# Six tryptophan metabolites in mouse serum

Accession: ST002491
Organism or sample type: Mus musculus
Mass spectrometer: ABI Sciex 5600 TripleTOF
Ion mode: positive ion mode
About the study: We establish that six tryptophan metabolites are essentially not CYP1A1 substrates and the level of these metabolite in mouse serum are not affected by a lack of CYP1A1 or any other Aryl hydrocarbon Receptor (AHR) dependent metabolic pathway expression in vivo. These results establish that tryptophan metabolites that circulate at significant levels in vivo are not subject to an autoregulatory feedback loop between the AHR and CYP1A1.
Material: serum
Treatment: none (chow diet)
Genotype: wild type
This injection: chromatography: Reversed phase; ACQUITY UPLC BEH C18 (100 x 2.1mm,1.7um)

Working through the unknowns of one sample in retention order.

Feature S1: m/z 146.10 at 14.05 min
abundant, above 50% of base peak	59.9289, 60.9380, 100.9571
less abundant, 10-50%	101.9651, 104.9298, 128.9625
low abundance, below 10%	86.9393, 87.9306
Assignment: Reads as inorganic or metal-containing ion.

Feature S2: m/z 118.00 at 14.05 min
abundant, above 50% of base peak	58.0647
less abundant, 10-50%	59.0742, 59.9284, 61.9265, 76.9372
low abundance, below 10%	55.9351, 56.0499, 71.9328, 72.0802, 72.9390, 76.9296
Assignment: Reads as inorganic or metal-containing ion. This scan alone may not settle the call.

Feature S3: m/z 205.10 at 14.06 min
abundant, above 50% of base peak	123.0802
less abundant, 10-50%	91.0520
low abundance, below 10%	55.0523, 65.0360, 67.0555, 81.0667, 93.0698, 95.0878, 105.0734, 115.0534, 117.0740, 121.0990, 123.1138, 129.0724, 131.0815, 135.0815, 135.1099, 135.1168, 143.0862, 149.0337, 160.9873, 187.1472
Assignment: Not annotated.
